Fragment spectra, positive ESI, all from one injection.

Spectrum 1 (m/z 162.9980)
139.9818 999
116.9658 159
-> Likely inorganic or metal-containing ion. This scan alone may not settle the call. RT = 14.1 min

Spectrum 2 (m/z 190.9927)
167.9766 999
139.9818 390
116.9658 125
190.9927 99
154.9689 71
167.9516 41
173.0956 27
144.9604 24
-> Likely inorganic or metal-containing ion. RT = 14.1 min

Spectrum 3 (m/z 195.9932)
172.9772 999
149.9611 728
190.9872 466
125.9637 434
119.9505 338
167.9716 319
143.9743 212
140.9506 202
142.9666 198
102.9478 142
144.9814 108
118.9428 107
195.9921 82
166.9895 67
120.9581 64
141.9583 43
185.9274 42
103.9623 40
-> Likely inorganic or metal-containing ion. RT = 14.1 min

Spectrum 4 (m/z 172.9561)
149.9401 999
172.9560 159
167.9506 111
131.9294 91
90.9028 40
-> Likely inorganic or metal-containing ion. RT = 14.1 min

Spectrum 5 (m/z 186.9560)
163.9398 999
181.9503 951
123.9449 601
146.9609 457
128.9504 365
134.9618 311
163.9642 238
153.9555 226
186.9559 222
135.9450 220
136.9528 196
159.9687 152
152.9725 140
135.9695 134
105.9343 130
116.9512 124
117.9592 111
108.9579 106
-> Likely inorganic or metal-containing ion. RT = 14.1 min

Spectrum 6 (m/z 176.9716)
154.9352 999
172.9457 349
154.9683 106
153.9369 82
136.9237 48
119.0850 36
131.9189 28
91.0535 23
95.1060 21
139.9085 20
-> Likely inorganic or metal-containing ion. RT = 14.1 min

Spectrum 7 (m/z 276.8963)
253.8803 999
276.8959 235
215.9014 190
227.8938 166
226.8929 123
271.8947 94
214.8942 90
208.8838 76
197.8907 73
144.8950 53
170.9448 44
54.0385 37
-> Likely inorganic or metal-containing ion. RT = 14.1 min

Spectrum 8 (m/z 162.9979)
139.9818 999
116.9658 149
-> Likely inorganic or metal-containing ion. This scan alone may not settle the call. RT = 14.1 min

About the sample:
Source given for the study: environmental samples
Acquired on: LTQ Orbitrap Elite
This injection: material: sea spray aerosol on filter
Data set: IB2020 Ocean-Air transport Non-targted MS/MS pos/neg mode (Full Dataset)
